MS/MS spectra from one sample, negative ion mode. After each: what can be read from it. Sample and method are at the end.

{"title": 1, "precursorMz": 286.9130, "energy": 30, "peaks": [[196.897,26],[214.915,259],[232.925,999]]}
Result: Likely inorganic or metal-containing ion. A better scan would help confirm this. Estimated probability 0.78. RT 582 s.

{"title": 2, "precursorMz": 515.1632, "energy": 30, "peaks": [[128.036,651,"C5H6NO3-"],[239.068,655,"C10H11N2O5-"],[257.078,23],[350.104,14],[368.108,41,"C15H18N3O8-"],[386.120,21],[435.153,13],[479.148,22],[497.152,258,"C20H25N4O11-"],[515.164,999,"C20H27N4O12- (precursor)"]]}
Result: Ion C20H27N4O12-, likely [M-H]- of C20H28N4O12; structure open. Estimated probability 0.85. RT 475 s.
Possible structures for C20H28N4O12 [M-H]- (probability): O=C(O)CCC(NC(=O)C(CCC(=O)O)NC(=O)C(CCC(=O)O)NC(=O)C1CCC(=O)N1)C(=O)O (in silico), p=0.13 | O=C(O)CCC1NC(=O)C(CCC(=O)O)NC(=O)C(CCC(=O)O)NC(=O)C(CCC(=O)O)NC1=O (in silico), p=0.07 | something else, p=0.80

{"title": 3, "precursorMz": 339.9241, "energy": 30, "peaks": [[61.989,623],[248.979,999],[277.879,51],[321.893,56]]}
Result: Likely inorganic or metal-containing ion. Estimated probability 0.80. RT 598 s.

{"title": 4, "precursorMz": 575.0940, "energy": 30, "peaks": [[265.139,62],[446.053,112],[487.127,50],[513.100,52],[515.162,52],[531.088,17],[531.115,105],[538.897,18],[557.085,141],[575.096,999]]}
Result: Losses from the precursor: H2O to 557.085, C5H7NO3 to 446.053. RT 471 s.

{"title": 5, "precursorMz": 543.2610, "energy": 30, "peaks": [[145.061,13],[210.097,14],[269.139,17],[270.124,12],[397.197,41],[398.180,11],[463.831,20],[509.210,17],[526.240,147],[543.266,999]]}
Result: By mass alone: 145.061 C5H9N2O3-. RT 468 s.

{"title": 6, "precursorMz": 515.1613, "energy": 30, "peaks": [[128.035,663,"C5H6NO3-"],[239.067,632,"C10H11N2O5-"],[257.079,18],[280.134,14],[368.109,25],[386.118,24],[453.161,18],[497.151,248,"C20H25N4O11-"],[515.166,999,"C20H27N4O12- (precursor)"]]}
Result: Ion C20H27N4O12-, likely [M-H]- of C20H28N4O12; structure open. Estimated probability 0.85. RT 470 s.
Possible structures for C20H28N4O12 [M-H]- (probability): O=C(O)CCC(NC(=O)C(CCC(=O)O)NC(=O)C(CCC(=O)O)NC(=O)C1CCC(=O)N1)C(=O)O (in silico), p=0.13 | O=C(O)CCC1NC(=O)C(CCC(=O)O)NC(=O)C(CCC(=O)O)NC(=O)C(CCC(=O)O)NC1=O (in silico), p=0.07 | something else, p=0.80

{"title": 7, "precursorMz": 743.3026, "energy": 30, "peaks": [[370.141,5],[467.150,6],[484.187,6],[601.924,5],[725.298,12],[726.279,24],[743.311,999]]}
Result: Losses from the precursor: NH3 to 726.279. Candidate ion formulas, none certain: C37H47N2O14-, score 0.09. RT 444 s.

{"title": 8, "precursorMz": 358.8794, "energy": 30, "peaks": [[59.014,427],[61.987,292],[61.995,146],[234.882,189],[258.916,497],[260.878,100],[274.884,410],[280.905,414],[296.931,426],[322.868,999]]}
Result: Likely inorganic or metal-containing ion. A better scan would help confirm this. Estimated probability 0.78. RT 585 s.

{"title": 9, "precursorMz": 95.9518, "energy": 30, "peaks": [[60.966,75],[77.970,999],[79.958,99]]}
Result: Likely inorganic or metal-containing ion. Estimated probability 0.80. The spectrum may be mixed. RT 586 s.

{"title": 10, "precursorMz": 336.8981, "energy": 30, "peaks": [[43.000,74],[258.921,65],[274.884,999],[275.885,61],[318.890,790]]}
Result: Likely inorganic or metal-containing ion. Estimated probability 0.80. RT 590 s.

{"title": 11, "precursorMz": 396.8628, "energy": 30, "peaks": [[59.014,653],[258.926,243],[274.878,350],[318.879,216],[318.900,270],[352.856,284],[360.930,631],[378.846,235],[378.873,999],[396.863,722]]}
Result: Likely inorganic or metal-containing ion. A better scan would help confirm this. Estimated probability 0.78. RT 595 s.

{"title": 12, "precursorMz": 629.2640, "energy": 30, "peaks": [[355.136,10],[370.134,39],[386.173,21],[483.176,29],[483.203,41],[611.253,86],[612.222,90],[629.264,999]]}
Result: Losses from the precursor: H2O to 611.253, C6H10O4 to 483.203. Candidate ion formulas, none certain: C30H47O10P2-, score 0.69; C39H37N2O6-, score 0.19. If right, neutral C30H48O10P2, [M-H]-. RT 425 s.

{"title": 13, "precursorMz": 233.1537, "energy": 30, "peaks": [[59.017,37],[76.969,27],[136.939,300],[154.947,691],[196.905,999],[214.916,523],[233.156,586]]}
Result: Likely inorganic or metal-containing ion. Estimated probability 0.80. The spectrum may be mixed. RT 594 s.

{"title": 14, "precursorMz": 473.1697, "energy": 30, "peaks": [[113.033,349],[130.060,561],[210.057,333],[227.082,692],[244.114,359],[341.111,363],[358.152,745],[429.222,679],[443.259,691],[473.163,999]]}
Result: No annotation. RT 422 s.

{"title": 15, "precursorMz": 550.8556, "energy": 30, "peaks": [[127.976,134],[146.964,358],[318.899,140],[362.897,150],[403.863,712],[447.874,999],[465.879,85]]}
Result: Likely inorganic or metal-containing ion. Estimated probability 0.80. RT 616 s.

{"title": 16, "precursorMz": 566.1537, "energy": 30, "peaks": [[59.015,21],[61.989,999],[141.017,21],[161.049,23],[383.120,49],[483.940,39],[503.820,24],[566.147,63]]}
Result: Candidate ion formulas, none certain: C25H28NO14-, score 0.24. RT 436 s.

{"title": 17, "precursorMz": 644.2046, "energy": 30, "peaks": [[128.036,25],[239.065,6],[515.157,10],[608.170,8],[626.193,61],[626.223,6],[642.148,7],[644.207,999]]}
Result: Losses from the precursor: H2O to 626.193. Candidate ion formulas, none certain: C28H35FNO15-, score 0.50. RT 485 s.

{"title": 18, "precursorMz": 515.1622, "energy": 30, "peaks": [[128.035,682,"C5H6NO3-"],[239.067,657,"C10H11N2O5-"],[257.077,26],[350.101,25],[368.112,28],[386.118,21],[435.149,17],[479.138,21],[497.152,258,"C20H25N4O11-"],[515.165,999,"C20H27N4O12- (precursor)"]]}
Result: Ion C20H27N4O12-, likely [M-H]- of C20H28N4O12; structure open. Estimated probability 0.85. RT 471 s.
Possible structures for C20H28N4O12 [M-H]- (probability): O=C(O)CCC(NC(=O)C(CCC(=O)O)NC(=O)C(CCC(=O)O)NC(=O)C1CCC(=O)N1)C(=O)O (in silico), p=0.13 | O=C(O)CCC1NC(=O)C(CCC(=O)O)NC(=O)C(CCC(=O)O)NC(=O)C(CCC(=O)O)NC1=O (in silico), p=0.07 | something else, p=0.80

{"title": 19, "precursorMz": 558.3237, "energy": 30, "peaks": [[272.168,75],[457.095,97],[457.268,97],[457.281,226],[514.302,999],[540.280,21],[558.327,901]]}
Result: Candidate ion formulas, none certain: C32H48NO5S-, score 0.12; C28H48NO10-, score 0.11; C28H49NO8P-, score 0.10. RT 423 s.

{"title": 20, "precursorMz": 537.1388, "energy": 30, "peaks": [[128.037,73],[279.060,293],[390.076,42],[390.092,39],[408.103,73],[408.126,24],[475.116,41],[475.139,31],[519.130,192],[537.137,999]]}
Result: Losses from the precursor: H2O to 519.130. Candidate ion formulas, none certain: C29H21N4O7-, score 0.10. RT 472 s.

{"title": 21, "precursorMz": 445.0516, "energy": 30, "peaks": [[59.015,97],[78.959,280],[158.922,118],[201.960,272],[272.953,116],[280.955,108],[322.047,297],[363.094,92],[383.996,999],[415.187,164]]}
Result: The ion is C11H19N4O11P2-. RT 433 s.

{"title": 22, "precursorMz": 827.2658, "energy": 30, "peaks": [[323.092,389,"C19H15O5-"],[341.110,765,"C12H21O11-"],[443.139,634,"C16H27O14-"],[503.149,999,"C14H31O19-"],[545.181,579],[587.201,388,"C19H39O20-"],[605.187,370,"C22H37O19-"],[665.213,752,"C24H41O21-"],[707.207,517],[749.245,558]]}
Result: Best ion formula, uncertain: C30H51O26-. Estimated probability 0.60. RT 498 s.
Possible structures for C30H52O26 [M-H]- (probability): 1F-Fructofuranosylnystose, OCC1OC(OC2(COC3(COC4(COC5(CO)OC(CO)C(O)C5O)OC(CO)C(O)C4O)OC(CO)C(O)C3O)OC(CO)C(O)C2O)C(O)C(O)C1O, p=0.14 | something else, p=0.86

{"title": 23, "precursorMz": 659.2513, "energy": 30, "peaks": [[338.130,24],[356.146,48],[484.207,47],[484.234,27],[564.184,29],[582.212,44],[623.236,200,"C26H35N6O12-"],[641.206,59],[641.245,922,"C26H37N6O13-"],[659.258,999,"C26H39N6O14- (precursor)"]]}
Result: Ion C26H39N6O14-, likely [M-H]- of C26H40N6O14; structure open. Estimated probability 0.78. RT 437 s.

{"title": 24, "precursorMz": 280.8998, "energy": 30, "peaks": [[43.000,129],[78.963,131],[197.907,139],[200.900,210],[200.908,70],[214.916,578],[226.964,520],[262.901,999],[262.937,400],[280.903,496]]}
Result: Likely inorganic or metal-containing ion. A better scan would help confirm this. Estimated probability 0.78. RT 596 s.

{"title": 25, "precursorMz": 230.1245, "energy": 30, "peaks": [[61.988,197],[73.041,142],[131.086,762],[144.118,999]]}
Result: Best ion formula, uncertain: C8H16N5O3-. Much of the strong signal is not assigned to this ion. RT 438 s.

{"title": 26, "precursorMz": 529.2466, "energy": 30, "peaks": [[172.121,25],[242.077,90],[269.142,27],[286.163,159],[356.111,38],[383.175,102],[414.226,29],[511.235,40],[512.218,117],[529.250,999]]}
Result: Losses from the precursor: NH3 to 512.218, H2O to 511.235. Candidate ion formulas, none certain: C30H33N4O5-, score 0.25; C27H37N4O5S-, score 0.20. RT 484 s.

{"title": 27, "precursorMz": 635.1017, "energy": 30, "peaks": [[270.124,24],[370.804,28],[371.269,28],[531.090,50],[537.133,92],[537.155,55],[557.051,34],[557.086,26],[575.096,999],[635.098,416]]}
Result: Unassigned. RT 476 s.

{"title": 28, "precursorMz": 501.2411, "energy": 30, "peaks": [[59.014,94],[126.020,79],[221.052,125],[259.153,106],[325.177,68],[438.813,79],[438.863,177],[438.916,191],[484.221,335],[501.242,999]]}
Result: By mass alone: 126.020 C5H4NO3-, 59.014 C2H3O2-. The spectrum may be mixed. RT 469 s.

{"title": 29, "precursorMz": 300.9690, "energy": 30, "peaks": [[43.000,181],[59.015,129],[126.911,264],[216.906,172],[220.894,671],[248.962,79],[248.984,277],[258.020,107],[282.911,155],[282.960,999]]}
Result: Likely inorganic or metal-containing ion. Estimated probability 0.80. RT 595 s.

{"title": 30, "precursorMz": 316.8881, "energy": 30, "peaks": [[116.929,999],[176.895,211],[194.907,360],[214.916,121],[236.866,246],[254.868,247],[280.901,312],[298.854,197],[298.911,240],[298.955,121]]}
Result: Likely inorganic or metal-containing ion. A better scan would help confirm this. Estimated probability 0.78. RT 591 s.

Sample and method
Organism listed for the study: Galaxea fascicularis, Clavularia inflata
Acquired on: ABI Sciex 6600 TripleTOF
Run details: method: HILIC, negative mode; treatment: control (27 °C); time: 72 h; material: whole coral holobiont; chromatography: HILIC; ACQUITY UPLC BEH Amide (100 x 2.1mm,1.7um)
Data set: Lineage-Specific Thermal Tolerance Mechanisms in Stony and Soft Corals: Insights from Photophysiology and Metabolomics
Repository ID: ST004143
